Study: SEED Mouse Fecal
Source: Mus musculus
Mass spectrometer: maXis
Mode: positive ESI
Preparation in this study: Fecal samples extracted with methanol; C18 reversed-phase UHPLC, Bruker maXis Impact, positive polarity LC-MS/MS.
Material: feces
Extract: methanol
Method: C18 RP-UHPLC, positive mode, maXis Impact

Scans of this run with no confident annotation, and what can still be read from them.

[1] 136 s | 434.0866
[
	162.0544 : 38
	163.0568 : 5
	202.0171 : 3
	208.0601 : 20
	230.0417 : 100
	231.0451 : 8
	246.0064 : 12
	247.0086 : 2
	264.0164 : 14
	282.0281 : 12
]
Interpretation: Formula candidates: C15H20N3O10S+ 0.33. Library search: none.

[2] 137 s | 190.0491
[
	89.0378 : 14 "C7H5+"
	92.0502 : 17 "C6H6N+ (C4H2O3 lost)"
	116.0493 : 48 "C8H6N+ (C2H2O3 lost)"
	117.0545 : 9
	134.0597 : 30 "C8H8NO+ (C2O2 lost)"
	144.0435 : 95 "C9H6NO+ (CH2O2 lost)"
	145.0487 : 8
	148.0383 : 9 "C8H6NO2+ (C2H2O lost)"
	161.0466 : 11 "C9H7NO2+•"
	162.0544 : 100 "C9H8NO2+ (CO lost)"
]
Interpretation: Tentatively Kynurenic acid, O=C(O)c1cc(=O)c2ccccc2[nH]1 (C10H7NO3, [M+H]+).
Structure candidates for C10H7NO3 [M+H]+, most likely first: Kynurenic acid, O=C(O)c1cc(=O)c2ccccc2[nH]1 (0.67); 8-hydroxy-2-quinolinecarboxylic acid, O=C(O)c1ccc2cccc(O)c2n1 (0.05); none of these (0.28)

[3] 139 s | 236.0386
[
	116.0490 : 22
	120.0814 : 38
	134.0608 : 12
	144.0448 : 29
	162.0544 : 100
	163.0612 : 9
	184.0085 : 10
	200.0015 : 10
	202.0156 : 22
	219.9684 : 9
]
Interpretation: Formula candidates: C11H10NO3S+ 0.75. Top candidate: [M+H]+ of C11H9NO3S. Assuming C11H10NO3S+: assigned ions: 162.0544 C9H8NO2+, 144.0448 C9H6NO+, 134.0608 C8H8NO+, 120.0814 C8H10N+, 116.0490 C8H6N+. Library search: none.

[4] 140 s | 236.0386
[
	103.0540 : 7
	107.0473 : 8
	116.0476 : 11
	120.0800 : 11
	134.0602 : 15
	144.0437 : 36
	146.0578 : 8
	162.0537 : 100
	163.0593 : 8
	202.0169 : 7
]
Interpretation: Formula candidates: C11H10NO3S+ 0.69. Top candidate: [M+H]+ of C11H9NO3S. Assuming C11H10NO3S+: main product ions: 162.0537 C9H8NO2+, 144.0437 C9H6NO+, 134.0602 C8H8NO+, 120.0800 C8H10N+, 103.0540 C8H7+. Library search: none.

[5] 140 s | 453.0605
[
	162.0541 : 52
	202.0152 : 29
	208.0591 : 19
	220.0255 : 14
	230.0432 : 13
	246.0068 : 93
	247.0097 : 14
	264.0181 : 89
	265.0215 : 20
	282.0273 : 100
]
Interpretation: Formula candidates: C18H17N2O10S+ 0.30. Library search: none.

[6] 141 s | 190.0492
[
	89.0386 : 11 "C7H5+"
	92.0492 : 12 "C6H6N+ (C4H2O3 lost)"
	106.0640 : 11 "C7H8N+ (C3O3 lost)"
	107.0489 : 7 "C7H7O+ (C3HNO2 lost)"
	115.0544 : 9 "C9H7+ (CHNO3 lost)"
	116.0491 : 73 "C8H6N+ (C2H2O3 lost)"
	134.0595 : 27 "C8H8NO+ (C2O2 lost)"
	144.0436 : 93 "C9H6NO+ (CH2O2 lost)"
	148.0387 : 11 "C8H6NO2+ (C2H2O lost)"
	162.0542 : 100 "C9H8NO2+ (CO lost)"
]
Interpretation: Tentatively Kynurenic acid, O=C(O)c1cc(=O)c2ccccc2[nH]1 (C10H7NO3, [M+H]+).
Structure candidates for C10H7NO3 [M+H]+, most likely first: Kynurenic acid, O=C(O)c1cc(=O)c2ccccc2[nH]1 (0.67); 8-hydroxy-2-quinolinecarboxylic acid, O=C(O)c1ccc2cccc(O)c2n1 (0.05); none of these (0.28)

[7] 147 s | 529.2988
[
	141.1017 : 39 "C7H13N2O+"
	169.0967 : 100 "C8H13N2O2+"
	170.0976 : 9
	171.1124 : 11 "C8H15N2O2+"
	189.1219 : 17 "C8H17N2O3+"
	252.1331 : 14 "C12H18N3O3+"
	268.1650 : 31 "C13H22N3O3+"
	270.1453 : 12 "C12H20N3O4+"
	341.1805 : 10 "C15H25N4O5+"
	357.2115 : 31 "C16H29N4O5+"
]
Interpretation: Tentative composition C23H41N6O8+. The call may need more than this one scan.

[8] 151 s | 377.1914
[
	74.0589 : 23 "C3H8NO+"
	99.0436 : 25 "C5H7O2+"
	116.0698 : 19 "C5H10NO2+"
	117.0557 : 37
	129.1009 : 19 "C6H13N2O+"
	130.0490 : 42 "C5H8NO3+"
	136.0745 : 41 "C8H10NO+"
	200.0907 : 21 "C9H14NO4+"
	202.1070 : 24 "C9H16NO4+"
	218.1007 : 100 "C9H16NO5+"
]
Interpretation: Ion C16H29N2O8+, likely [M+H]+ of C16H28N2O8; structure open. A better scan would help confirm this.

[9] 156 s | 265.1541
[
	72.0808 : 48 "C4H10N+"
	73.0834 : 4
	84.0453 : 4
	86.0959 : 8 "C5H12N+"
	103.0546 : 6 "C8H7+"
	107.0461 : 4 "C2H7N2O3+"
	110.0711 : 11
	120.0804 : 100 "C8H10N+"
	121.0823 : 9
	166.0860 : 20 "C9H12NO2+ (C5H9NO lost)"
]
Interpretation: Ion C14H21N2O3+, likely [M+H]+ of C14H20N2O3; structure open.
Structure candidates for C14H20N2O3 [M+H]+, most likely first: Valylphenylalanine, CC(C)C(N)C(=O)NC(Cc1ccccc1)C(=O)O (0.10); none of these (0.90)

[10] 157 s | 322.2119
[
	86.0956 : 7 "C5H12N+"
	120.0815 : 9 "C8H10N+"
	129.1019 : 8 "C6H13N2O+"
	151.1225 : 53 "C9H15N2+"
	234.1970 : 6 "C14H24N3+ (C3H4O3 lost)"
	235.1807 : 29 "C14H23N2O+ (C3H5NO2 lost)"
	276.2068 : 13 "C16H26N3O+ (CH2O2 lost)"
	278.2228 : 50 "C16H28N3O+ (CO2 lost)"
	280.2017 : 28 "C15H26N3O2+ (C2H2O lost)"
	322.2133 : 100 "C17H28N3O3+ (precursor)"
]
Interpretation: Tentative composition C17H28N3O3+. A better scan would help confirm this.

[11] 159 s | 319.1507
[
	132.0447 : 8 "C8H6NO+"
	150.0547 : 7 "C8H8NO2+"
	231.0757 : 38 "C12H11N2O3+ (C2H8N4 lost)"
	233.1393 : 12 "C12H17N4O+ (C2H2N2O2 lost)"
	259.1183 : 43 "C13H15N4O2+ (CH4N2O lost)"
	277.1285 : 100 "C13H17N4O3+ (CH2N2 lost)"
	278.1320 : 13
	284.1137 : 29 "C14H14N5O2+ (H2O + NH3 lost)"
	302.1236 : 26 "C14H16N5O3+ (NH3 lost)"
	319.1493 : 11 "C14H19N6O3+ (precursor)"
]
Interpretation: Tentative composition C14H19N6O3+. A better scan would help confirm this.

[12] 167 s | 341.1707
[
	86.0970 : 19 "C5H12N+"
	108.0440 : 100 "C6H6NO+"
	122.0599 : 27 "C7H8NO+"
	126.0542 : 58 "C6H8NO2+"
	138.0547 : 35 "C7H8NO2+"
	166.0497 : 96 "C8H8NO3+"
	170.1172 : 15 "C9H16NO2+"
	251.1390 : 30 "C13H19N2O3+ (C3H6O3 lost)"
	297.1435 : 96 "C14H21N2O5+ (C2H4O lost)"
	341.1694 : 59 "C16H25N2O6+ (precursor)"
]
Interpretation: Tentative composition C16H25N2O6+. Possibly formed in the source.

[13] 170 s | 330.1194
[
	70.0654 : 11 "C4H8N+"
	86.0955 : 14
	105.0564 : 21 "C7H7N+•"
	129.1015 : 17
	130.0848 : 11
	132.0435 : 100 "C8H6NO+"
	133.0484 : 13
	137.0473 : 15 "C7H7NO2+•"
	244.1072 : 29 "C13H14N3O2+ (C2H2N2O2 lost)"
	330.1201 : 56 "C15H16N5O4+ (precursor)"
]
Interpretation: Ion C15H16N5O4+, likely [M+H]+ of C15H15N5O4; structure open. A better scan would help confirm this.

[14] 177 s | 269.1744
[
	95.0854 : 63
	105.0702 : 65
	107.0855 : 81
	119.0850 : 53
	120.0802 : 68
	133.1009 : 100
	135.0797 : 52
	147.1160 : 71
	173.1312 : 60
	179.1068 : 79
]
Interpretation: Small ions: 147.1160 C11H15+, 133.1009 C10H13+, 120.0802 C8H10N+, 119.0850 C9H11+, 107.0855 C8H11+, 105.0702 C8H9+, 95.0854 C7H11+. Possible markers: 120.0802 (phenylalanine immonium). No formula scored well. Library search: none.

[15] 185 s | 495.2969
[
	112.1118 : 9 "C7H14N+"
	155.1173 : 12 "C8H15N2O+"
	225.0905 : 10 "C15H13O2+"
	350.1751 : 6 "C22H24NO3+"
	421.2128 : 12 "C25H29N2O4+ (C3H10N2 lost)"
	452.2536 : 10 "C26H34N3O4+ (C2H5N lost)"
	466.2699 : 31 "C27H36N3O4+ (CH3N lost)"
	467.2738 : 10
	478.2708 : 15 "C28H36N3O4+ (NH3 lost)"
	495.2964 : 100 "C28H39N4O4+ (precursor)"
]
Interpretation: Ion C28H39N4O4+, likely [M+H]+ of C28H38N4O4; structure open.
Structure candidates for C28H38N4O4 [M+H]+, most likely first: O=C1CC2NCCCNCCCCN(CCCN1)C(=O)CCc1ccc(O)c(c1)Oc1ccc2cc1 (in silico) (0.17); none of these (0.83)

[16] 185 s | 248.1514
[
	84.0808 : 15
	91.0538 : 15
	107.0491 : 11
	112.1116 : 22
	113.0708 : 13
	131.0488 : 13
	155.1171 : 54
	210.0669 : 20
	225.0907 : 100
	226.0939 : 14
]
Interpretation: Small ions: 113.0708 C5H9N2O+, 112.1116 C7H14N+, 84.0808 C5H10N+. No formula scored well. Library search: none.

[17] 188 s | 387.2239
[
	84.0810 : 28 "C5H10N+"
	86.0964 : 59 "C5H12N+"
	110.0718 : 31 "C5H8N3+"
	120.0808 : 24 "C8H10N+"
	129.1017 : 74 "C6H13N2O+"
	155.1176 : 100 "C8H15N2O+"
	163.0520 : 48
	173.1275 : 24 "C8H17N2O2+"
	229.1525 : 25 "C11H21N2O3+"
	237.0534 : 36
]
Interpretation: Tentative composition C17H31N4O6+.

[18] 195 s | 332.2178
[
	86.0965 : 55 "C5H12N+"
	87.0552 : 5 "C3H7N2O+"
	110.0708 : 5 "C5H8N3+"
	120.0808 : 6 "C8H10N+"
	126.0912 : 3
	128.1065 : 15 "C7H14NO+"
	132.1010 : 8 "C6H14NO2+"
	173.1279 : 100 "C8H17N2O2+"
	174.1299 : 10
	201.1230 : 6 "C9H17N2O3+"
]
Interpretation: Tentatively Ser-Ile-Leu, CCC(C)C(NC(=O)C(N)CO)C(=O)NC(CC(C)C)C(=O)O or a related isomer (C15H29N3O5, [M+H]+). Class: Carboxylic acids and derivatives.
Structure candidates for C15H29N3O5 [M+H]+, most likely first: Ser-Ile-Ile, CCC(C)C(NC(=O)C(NC(=O)C(N)CO)C(C)CC)C(=O)O (0.16); Ser-Ile-Leu, CCC(C)C(NC(=O)C(N)CO)C(=O)NC(CC(C)C)C(=O)O (0.10); Ser-Leu-Leu, CC(C)CC(NC(=O)C(CC(C)C)NC(=O)C(N)CO)C(=O)O (0.04); Ser-Leu-Ile, CCC(C)C(NC(=O)C(CC(C)C)NC(=O)C(N)CO)C(=O)O (0.04); none of these (0.66)

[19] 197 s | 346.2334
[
	72.0812 : 26 "C4H10N+"
	86.0961 : 100 "C5H12N+"
	87.0999 : 7
	120.0793 : 9 "C8H10N+"
	129.1026 : 10 "C6H13N2O+"
	185.1639 : 67 "C10H21N2O+"
	213.1603 : 7 "C11H21N2O2+"
	245.1837 : 13 "C12H25N2O3+"
	265.0851 : 19
	311.0920 : 10
]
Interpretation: Tentative composition C16H32N3O5+.
Structure candidates for C16H31N3O5 [M+H]+, most likely first: Leu-Thr-Ile, CCC(C)C(NC(=O)C(NC(=O)C(N)CC(C)C)C(C)O)C(=O)O (0.15); Ile-Thr-Ile, CCC(C)C(N)C(=O)NC(C(=O)NC(C(=O)O)C(C)CC)C(C)O (0.05); none of these (0.80)

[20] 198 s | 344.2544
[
	72.0808 : 22 "C4H10N+"
	84.0816 : 5 "C5H10N+"
	86.0963 : 100 "C5H12N+"
	87.0995 : 10
	110.0710 : 6 "C5H8N3+"
	120.0801 : 5 "C8H10N+"
	185.1644 : 74 "C10H21N2O+"
	213.1566 : 6
	229.1545 : 9 "C11H21N2O3+"
	245.1858 : 10 "C12H25N2O3+ (C5H9NO lost)"
]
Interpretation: Tentatively Val-Leu-Ile, CCC(C)C(NC(=O)C(CC(C)C)NC(=O)C(N)C(C)C)C(=O)O or a related isomer (C17H33N3O4, [M+H]+). Class: Polypeptides.
Structure candidates for C17H33N3O4 [M+H]+, most likely first: Val-Ile-Ile, CCC(C)C(NC(=O)C(NC(=O)C(N)C(C)C)C(C)CC)C(=O)O (0.06); Val-Ile-Leu, CCC(C)C(NC(=O)C(N)C(C)C)C(=O)NC(CC(C)C)C(=O)O (0.04); Val-Leu-Ile, CCC(C)C(NC(=O)C(CC(C)C)NC(=O)C(N)C(C)C)C(=O)O (0.03); none of these (0.87)

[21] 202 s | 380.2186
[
	74.0601 : 11 "C3H8NO+"
	84.0815 : 13 "C5H10N+"
	86.0962 : 34 "C5H12N+"
	120.0800 : 28 "C8H10N+"
	129.1018 : 11 "C6H13N2O+"
	142.1219 : 24 "C8H16NO+"
	166.0862 : 40 "C9H12NO2+"
	187.1438 : 100 "C9H19N2O2+"
	215.1410 : 11
	267.1326 : 17 "C13H19N2O4+"
]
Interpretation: Tentatively Thr-Ile-Phe, CCC(C)C(NC(=O)C(N)C(C)O)C(=O)NC(Cc1ccccc1)C(=O)O or a related isomer (C19H29N3O5, [M+H]+).
Structure candidates for C19H29N3O5 [M+H]+, most likely first: Ile-Thr-Phe, CCC(C)C(N)C(=O)NC(C(=O)NC(Cc1ccccc1)C(=O)O)C(C)O (0.30); Leu-Thr-Phe, CC(C)CC(N)C(=O)NC(C(=O)NC(Cc1ccccc1)C(=O)O)C(C)O (0.08); Thr-Ile-Phe, CCC(C)C(NC(=O)C(N)C(C)O)C(=O)NC(Cc1ccccc1)C(=O)O (0.03); none of these (0.59)

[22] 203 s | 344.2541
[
	72.0814 : 31 "C4H10N+"
	86.0965 : 100 "C5H12N+"
	87.1002 : 7
	132.1009 : 12 "C6H14NO2+"
	185.1644 : 64 "C10H21N2O+"
	186.1677 : 4
	199.1795 : 3
	213.1596 : 7 "C11H21N2O2+"
	231.1679 : 9
	245.1854 : 10 "C12H25N2O3+ (C5H9NO lost)"
]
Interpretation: Tentatively Val-Leu-Ile, CCC(C)C(NC(=O)C(CC(C)C)NC(=O)C(N)C(C)C)C(=O)O or a related isomer (C17H33N3O4, [M+H]+). Class: Polypeptides.
Structure candidates for C17H33N3O4 [M+H]+, most likely first: Val-Ile-Ile, CCC(C)C(NC(=O)C(NC(=O)C(N)C(C)C)C(C)CC)C(=O)O (0.06); Val-Ile-Leu, CCC(C)C(NC(=O)C(N)C(C)C)C(=O)NC(CC(C)C)C(=O)O (0.04); Val-Leu-Ile, CCC(C)C(NC(=O)C(CC(C)C)NC(=O)C(N)C(C)C)C(=O)O (0.03); none of these (0.87)

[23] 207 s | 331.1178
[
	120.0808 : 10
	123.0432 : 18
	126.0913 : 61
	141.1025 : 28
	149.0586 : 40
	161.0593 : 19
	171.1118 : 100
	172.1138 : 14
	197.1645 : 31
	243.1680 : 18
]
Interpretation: Tentative composition C18H19O6+. A better scan would help confirm this. Some main peaks are unassigned, so the spectrum may be mixed.

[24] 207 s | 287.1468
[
	86.0964 : 2
	107.0839 : 3
	145.0997 : 2
	147.1133 : 3
	157.0801 : 2
	159.1154 : 3
	215.1250 : 72 "C9H20NaO4+ (C3H4O2 lost)"
	216.1288 : 6
	253.1977 : 2
	287.1449 : 100 "C12H24NaO6+ (precursor)"
]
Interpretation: Tentative composition C12H24NaO6+. A better scan would help confirm this.

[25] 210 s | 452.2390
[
	84.0809 : 11 "C5H10N+"
	86.0971 : 17 "C5H12N+"
	100.0759 : 24 "C5H10NO+"
	110.0716 : 12 "C5H8N3+"
	120.0801 : 38 "C8H10N+"
	129.1019 : 16 "C6H13N2O+"
	136.0772 : 12
	146.0798 : 100 "C6H12NO3+"
	180.1006 : 17 "C10H14NO2+"
	259.1640 : 15 "C12H23N2O4+"
]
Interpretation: Tentative composition C22H34N3O7+.

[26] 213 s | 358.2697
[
	84.0803 : 5 "C5H10N+"
	86.0965 : 100 "C5H12N+"
	110.0705 : 9 "C5H8N3+"
	120.0805 : 18 "C8H10N+"
	121.0681 : 5
	129.1022 : 8 "C6H13N2O+"
	131.0831 : 7
	199.1805 : 26 "C11H23N2O+"
	200.1842 : 5
	245.1833 : 11
]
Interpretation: Tentatively Leu-Leu-Ile, CCC(C)C(NC(=O)C(CC(C)C)NC(=O)C(N)CC(C)C)C(=O)O or a related isomer (C18H35N3O4, [M+H]+).
Structure candidates for C18H35N3O4 [M+H]+, most likely first: Leu-leu-leu, CC(C)CC(N)C(=O)NC(CC(C)C)C(=O)NC(CC(C)C)C(=O)O (0.13); Leu-Leu-Ile, CCC(C)C(NC(=O)C(CC(C)C)NC(=O)C(N)CC(C)C)C(=O)O (0.04); Ile-Ile-Ile, CCC(C)C(N)C(=O)NC(C(=O)NC(C(=O)O)C(C)CC)C(C)CC (0.03); none of these (0.80)

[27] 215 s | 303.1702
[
	84.0804 : 9 "C5H10N+"
	96.0843 : 7
	119.0836 : 9
	120.0795 : 15 "C8H10N+"
	124.0741 : 28
	134.0961 : 6 "C9H12N+"
	138.0919 : 17 "C8H12NO+"
	162.0554 : 16 "C9H8NO2+"
	180.1008 : 100 "C10H14NO2+"
	181.1049 : 6
]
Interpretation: Ion C17H23N2O3+, likely [M+H]+ of C17H22N2O3; structure open.

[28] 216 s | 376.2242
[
	72.0814 : 15 "C4H10N+"
	86.0963 : 46 "C5H12N+"
	120.0807 : 100 "C8H10N+"
	132.0798 : 13 "C9H10N+"
	166.0840 : 14
	172.1151 : 26
	185.1641 : 38 "C10H21N2O+"
	217.1350 : 17
	263.1384 : 24 "C14H19N2O3+"
	279.1721 : 14 "C18H21N3+•"
]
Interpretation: Tentative composition C20H30N3O4+. The call may need more than this one scan.

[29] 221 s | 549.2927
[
	100.0757 : 16 "C5H10NO+"
	116.0702 : 26 "C5H10NO2+"
	120.0805 : 21 "C8H10N+"
	146.0805 : 100 "C6H12NO3+"
	147.0840 : 6
	239.1748 : 7 "C13H23N2O2+"
	259.1648 : 73 "C12H23N2O4+"
	260.1690 : 10
	263.1385 : 36 "C14H19N2O3+"
	287.1601 : 31 "C13H23N2O5+"
]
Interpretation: Tentative composition C27H41N4O8+.

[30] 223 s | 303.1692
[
	109.1000 : 8 "C8H13+"
	110.0705 : 6
	120.0790 : 13
	121.0902 : 7
	124.0771 : 11
	126.0913 : 7 "C7H12NO+"
	133.0635 : 8 "C9H9O+"
	138.0907 : 15 "C8H12NO+"
	145.0995 : 6
	180.1007 : 100 "C10H14NO2+"
]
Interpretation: Ion C17H23N2O3+, likely [M+H]+ of C17H22N2O3; structure open. A better scan would help confirm this.

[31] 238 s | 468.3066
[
	84.0813 : 7 "C5H10N+"
	110.0710 : 53 "C5H8N3+"
	120.0813 : 10 "C8H10N+"
	156.0762 : 100 "C6H10N3O2+"
	157.0765 : 10 "C10H9N2+"
	180.1024 : 7 "C10H14NO2+"
	310.0728 : 20
	344.1726 : 24
	466.2928 : 27
	468.3053 : 23 "C24H42N3O6+ (precursor)"
]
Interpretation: Tentative composition C24H42N3O6+.

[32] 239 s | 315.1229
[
	105.0695 : 15 "C8H9+"
	107.0483 : 100 "C7H7O+"
	108.0460 : 14
	123.0432 : 31
	133.0646 : 89 "C9H9O+"
	145.0644 : 29 "C10H9O+"
	149.0581 : 17 "C9H9O2+"
	156.0745 : 28
	231.0807 : 20 "C17H11O+ (CH8O4 lost)"
	277.0848 : 25
]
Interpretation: Ion C18H19O5+, likely [M+H]+ of C18H18O5; structure open.
Structure candidates for C18H18O5 [M+H]+, most likely first: 5-Hydroxyenterolactone, O=C1OCC(Cc2cccc(O)c2)C1Cc1cc(O)cc(O)c1 (0.05); 6-Hydroxyenterolactone, O=C1OCC(Cc2cccc(O)c2)C1Cc1cc(O)ccc1O (0.05); 4'-Hydroxyenterolactone, O=C1OCC(Cc2ccc(O)c(O)c2)C1Cc1cccc(O)c1 (0.05); 4-Hydroxyenterolactone, O=C1OCC(Cc2cccc(O)c2)C1Cc1ccc(O)c(O)c1 (0.05); 7-Hydroxyenterolactone, O=C1OCC(Cc2cccc(O)c2)C1C(O)c1cccc(O)c1 (0.03); none of these (0.77)

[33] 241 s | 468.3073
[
	110.0710 : 56 "C5H8N3+"
	111.0739 : 3
	156.0762 : 100 "C6H10N3O2+"
	157.0786 : 7
	278.1841 : 3
	343.1682 : 4
	344.1734 : 22
	345.1776 : 5
	466.2905 : 6
	468.3069 : 29 "C24H42N3O6+ (precursor)"
]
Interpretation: Ion C24H42N3O6+, likely [M+H]+ of C24H41N3O6; structure open. A better scan would help confirm this.

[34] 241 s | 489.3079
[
	86.0967 : 35 "C5H12N+"
	116.0703 : 20 "C5H10NO2+"
	120.0803 : 44 "C8H10N+"
	180.1008 : 26 "C10H14NO2+"
	229.1545 : 17 "C11H21N2O3+"
	233.1647 : 100 "C14H21N2O+"
	261.1599 : 39 "C15H21N2O2+"
	263.1386 : 22 "C14H19N2O3+"
	345.1439 : 17 "C18H21N2O5+"
	487.3501 : 27
]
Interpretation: Ion C26H41N4O5+, likely [M+H]+ of C26H40N4O5; structure open.
